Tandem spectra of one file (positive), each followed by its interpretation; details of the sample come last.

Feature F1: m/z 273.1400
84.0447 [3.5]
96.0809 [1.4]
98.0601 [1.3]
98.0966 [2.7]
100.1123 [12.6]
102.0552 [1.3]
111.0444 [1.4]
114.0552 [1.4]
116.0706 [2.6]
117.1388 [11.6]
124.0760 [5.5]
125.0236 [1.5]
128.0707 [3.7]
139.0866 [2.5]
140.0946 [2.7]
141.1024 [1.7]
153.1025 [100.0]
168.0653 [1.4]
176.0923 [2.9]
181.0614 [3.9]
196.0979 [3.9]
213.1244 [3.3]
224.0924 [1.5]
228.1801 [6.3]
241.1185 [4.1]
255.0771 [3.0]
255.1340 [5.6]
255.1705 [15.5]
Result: Formula candidates: C16H18FN2O+ (54% of fragment height). By mass alone: 153.1025 C8H13N2O+, 124.0760 C7H10NO+, 117.1388 C6H17N2+, 100.1123 C6H14N+. Retention 2.4 min.

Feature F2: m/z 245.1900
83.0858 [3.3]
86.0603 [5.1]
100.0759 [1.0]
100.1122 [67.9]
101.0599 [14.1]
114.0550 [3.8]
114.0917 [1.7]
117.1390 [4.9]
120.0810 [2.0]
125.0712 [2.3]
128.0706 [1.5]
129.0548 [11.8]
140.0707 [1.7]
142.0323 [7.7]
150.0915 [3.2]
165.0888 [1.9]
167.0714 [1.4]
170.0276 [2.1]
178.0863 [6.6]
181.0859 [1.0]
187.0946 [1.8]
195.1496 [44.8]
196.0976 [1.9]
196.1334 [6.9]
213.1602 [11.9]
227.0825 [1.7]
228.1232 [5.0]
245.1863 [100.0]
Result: Unknown. Retention 2.6 min.

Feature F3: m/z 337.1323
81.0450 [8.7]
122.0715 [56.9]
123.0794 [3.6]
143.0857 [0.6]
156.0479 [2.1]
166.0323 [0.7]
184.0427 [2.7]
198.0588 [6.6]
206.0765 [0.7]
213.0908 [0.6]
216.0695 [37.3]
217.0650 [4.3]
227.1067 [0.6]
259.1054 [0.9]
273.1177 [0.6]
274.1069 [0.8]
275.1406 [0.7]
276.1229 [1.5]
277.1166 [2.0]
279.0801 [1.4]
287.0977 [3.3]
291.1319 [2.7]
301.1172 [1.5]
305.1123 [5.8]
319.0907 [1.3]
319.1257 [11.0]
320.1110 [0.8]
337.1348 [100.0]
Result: By mass alone: 122.0715 C6H8N3+, 81.0450 C4H5N2+. Retention 2.6 min.

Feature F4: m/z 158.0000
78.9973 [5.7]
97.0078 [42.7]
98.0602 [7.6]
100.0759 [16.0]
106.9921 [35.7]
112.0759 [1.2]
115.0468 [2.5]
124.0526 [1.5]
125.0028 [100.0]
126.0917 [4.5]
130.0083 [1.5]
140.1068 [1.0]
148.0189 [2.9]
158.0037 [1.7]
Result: No annotation. Retention 2.7 min.

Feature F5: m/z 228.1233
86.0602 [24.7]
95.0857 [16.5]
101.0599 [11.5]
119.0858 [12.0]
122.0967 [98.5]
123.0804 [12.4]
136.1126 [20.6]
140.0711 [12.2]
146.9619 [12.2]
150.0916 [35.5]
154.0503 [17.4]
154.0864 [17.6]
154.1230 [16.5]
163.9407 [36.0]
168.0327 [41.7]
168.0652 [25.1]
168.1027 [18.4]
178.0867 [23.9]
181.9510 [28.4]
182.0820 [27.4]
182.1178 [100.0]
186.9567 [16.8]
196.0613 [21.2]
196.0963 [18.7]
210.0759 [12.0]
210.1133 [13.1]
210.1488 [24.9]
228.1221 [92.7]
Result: Likely formula C11H17NO4 ([M+H]+, ion C11H18NO4+). (p = 0.84). Retention 2.8 min.

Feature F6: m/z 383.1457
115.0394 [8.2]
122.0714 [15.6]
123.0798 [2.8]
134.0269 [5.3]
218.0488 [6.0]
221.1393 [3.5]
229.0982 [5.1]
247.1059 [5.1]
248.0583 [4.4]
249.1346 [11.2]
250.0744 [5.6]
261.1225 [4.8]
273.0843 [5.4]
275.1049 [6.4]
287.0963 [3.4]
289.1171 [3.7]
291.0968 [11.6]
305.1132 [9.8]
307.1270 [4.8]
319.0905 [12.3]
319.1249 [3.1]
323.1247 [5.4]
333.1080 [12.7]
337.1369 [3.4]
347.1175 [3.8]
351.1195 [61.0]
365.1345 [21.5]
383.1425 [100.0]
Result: Neutral losses: H2O to 365.1345, CH4O to 351.1195. By mass alone: 122.0714 C6H8N3+, 115.0394 C5H7O3+. Retention 2.9 min.

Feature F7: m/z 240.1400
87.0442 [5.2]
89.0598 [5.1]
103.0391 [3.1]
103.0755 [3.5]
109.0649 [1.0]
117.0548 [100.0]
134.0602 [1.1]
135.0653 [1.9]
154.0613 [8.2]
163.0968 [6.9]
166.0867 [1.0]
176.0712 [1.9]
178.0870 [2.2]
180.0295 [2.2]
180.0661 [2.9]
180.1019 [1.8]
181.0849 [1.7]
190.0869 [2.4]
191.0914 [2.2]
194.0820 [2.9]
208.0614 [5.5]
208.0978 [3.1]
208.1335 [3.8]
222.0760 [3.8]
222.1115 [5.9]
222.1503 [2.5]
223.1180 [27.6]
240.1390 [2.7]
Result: No annotation. Retention 2.9 min.

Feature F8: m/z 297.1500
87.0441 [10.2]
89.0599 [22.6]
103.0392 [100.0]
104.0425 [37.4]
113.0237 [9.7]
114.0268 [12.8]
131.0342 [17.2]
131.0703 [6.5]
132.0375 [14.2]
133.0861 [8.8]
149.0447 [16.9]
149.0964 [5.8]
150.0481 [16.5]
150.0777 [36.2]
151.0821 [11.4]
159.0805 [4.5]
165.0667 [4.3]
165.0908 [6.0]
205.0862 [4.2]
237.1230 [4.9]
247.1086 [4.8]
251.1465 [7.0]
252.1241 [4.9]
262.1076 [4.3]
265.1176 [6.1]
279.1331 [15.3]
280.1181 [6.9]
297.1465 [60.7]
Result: By mass alone: 150.0777 C6H8N5+, 149.0447 C5H9O5+, 103.0392 C4H7O3+, 89.0599 C4H9O2+, 87.0441 C4H7O2+. Often a marker: 89.0599 (polyethylene glycol unit); isomers are possible. Retention 3.0 min.

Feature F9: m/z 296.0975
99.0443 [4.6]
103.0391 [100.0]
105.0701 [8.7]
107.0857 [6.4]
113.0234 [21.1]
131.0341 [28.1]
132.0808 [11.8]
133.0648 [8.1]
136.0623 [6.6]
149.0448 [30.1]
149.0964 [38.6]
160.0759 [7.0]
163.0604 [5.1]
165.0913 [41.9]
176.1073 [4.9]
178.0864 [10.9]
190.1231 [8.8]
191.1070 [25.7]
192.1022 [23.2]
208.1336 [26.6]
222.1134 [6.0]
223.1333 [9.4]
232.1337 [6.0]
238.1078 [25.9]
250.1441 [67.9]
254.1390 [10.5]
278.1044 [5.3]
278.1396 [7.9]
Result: Ion formula C10H18NO9+; adduct and structure open. A better scan would help confirm this. Retention 3.1 min.

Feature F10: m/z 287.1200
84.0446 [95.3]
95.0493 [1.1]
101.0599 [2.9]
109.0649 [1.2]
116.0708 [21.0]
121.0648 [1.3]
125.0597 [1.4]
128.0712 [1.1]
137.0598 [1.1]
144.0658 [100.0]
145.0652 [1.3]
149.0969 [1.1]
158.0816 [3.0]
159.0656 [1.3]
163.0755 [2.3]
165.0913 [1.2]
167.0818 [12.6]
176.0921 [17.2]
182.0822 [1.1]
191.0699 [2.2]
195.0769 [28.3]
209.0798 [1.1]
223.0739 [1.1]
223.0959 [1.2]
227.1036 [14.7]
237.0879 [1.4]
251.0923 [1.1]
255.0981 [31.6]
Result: The ion at 144.0658 would be the monomer if this is a proton-bound dimer. By mass alone: 144.0658 C6H10NO3+, 116.0708 C5H10NO2+, 84.0446 C4H6NO+. Often a marker: 84.0446 (glutamate or glutamine fragment); isomers are possible. Retention 3.1 min.

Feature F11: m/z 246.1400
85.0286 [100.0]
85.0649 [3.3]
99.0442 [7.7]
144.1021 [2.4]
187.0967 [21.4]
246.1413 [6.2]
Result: No annotation. Retention 3.2 min.

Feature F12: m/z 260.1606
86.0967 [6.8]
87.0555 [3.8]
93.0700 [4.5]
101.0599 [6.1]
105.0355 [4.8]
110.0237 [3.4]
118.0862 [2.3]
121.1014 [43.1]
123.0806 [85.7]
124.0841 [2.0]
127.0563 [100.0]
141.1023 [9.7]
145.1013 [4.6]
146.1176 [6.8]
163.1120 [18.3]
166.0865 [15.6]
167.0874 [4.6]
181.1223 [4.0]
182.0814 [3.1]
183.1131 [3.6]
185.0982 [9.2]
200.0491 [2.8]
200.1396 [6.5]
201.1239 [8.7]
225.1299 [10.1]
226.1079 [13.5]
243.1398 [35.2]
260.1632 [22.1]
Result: By mass alone: 163.1120 C11H15O+, 146.1176 C7H16NO2+, 141.1023 C7H13N2O+, 123.0806 C8H11O+, 121.1014 C9H13+. Retention 3.2 min.

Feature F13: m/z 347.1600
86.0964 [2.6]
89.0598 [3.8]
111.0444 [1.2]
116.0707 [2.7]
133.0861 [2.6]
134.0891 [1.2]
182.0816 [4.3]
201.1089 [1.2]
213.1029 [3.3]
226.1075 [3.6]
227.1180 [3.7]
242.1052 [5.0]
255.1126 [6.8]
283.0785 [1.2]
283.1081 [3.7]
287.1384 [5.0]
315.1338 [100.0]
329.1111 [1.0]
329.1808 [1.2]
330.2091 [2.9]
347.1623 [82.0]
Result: Tentatively COc1cc(-c2nc3c(n2O)C(=O)CC(C)(C)C3)cc(OC)c1OC or a related isomer (C18H22N2O5, [M+H]+). (p = 0.50). Retention 3.3 min.

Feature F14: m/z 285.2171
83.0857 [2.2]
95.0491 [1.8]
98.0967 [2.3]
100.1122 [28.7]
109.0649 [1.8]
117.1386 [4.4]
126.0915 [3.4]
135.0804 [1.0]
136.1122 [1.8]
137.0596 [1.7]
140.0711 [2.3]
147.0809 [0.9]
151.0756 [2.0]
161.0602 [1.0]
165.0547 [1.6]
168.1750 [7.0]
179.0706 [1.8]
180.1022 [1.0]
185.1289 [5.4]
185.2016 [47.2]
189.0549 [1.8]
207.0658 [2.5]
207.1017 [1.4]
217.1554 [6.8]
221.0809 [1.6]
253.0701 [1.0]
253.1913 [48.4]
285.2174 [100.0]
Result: Best ion formula, uncertain: C15H29N2O3+. (p = 0.60). Retention 3.5 min.

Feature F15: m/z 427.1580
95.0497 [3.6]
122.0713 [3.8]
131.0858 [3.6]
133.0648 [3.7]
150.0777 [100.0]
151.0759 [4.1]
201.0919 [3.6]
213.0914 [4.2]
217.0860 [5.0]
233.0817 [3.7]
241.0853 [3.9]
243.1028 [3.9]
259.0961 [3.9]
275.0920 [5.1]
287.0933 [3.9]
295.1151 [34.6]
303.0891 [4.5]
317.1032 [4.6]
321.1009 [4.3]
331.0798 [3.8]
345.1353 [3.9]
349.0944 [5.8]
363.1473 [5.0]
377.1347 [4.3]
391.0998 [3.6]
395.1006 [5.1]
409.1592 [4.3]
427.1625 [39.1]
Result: Likely formula C16H22N6O8 ([M+H]+, ion C16H23N6O8+). Class: Purine nucleosides. A better scan would help confirm this. (p = 0.87). Retention 3.5 min.
Possible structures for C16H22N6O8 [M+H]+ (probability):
  COC(=O)C(NC(=O)Nc1ncnc2c1ncn2C1OC(CO)C(O)C1O)C(C)O (in silico) 0.12
  CCC(O)C(NC(=O)Nc1ncnc2c1ncn2C1OC(CO)C(O)C1O)C(=O)O 0.05
  CC(O)C(C(=O)O)N(C)C(=O)Nc1ncnc2c1ncn2C1OC(CO)C(O)C1O (in silico) 0.03
  other 0.80

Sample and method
Organism: Pseudo-nitzschia delicatissima
Acquired on: Q-Exactive
Material: culture dissolved organic matter
Extract: filtered (DOM)
Title: Pseudonitzschia Metabolomes
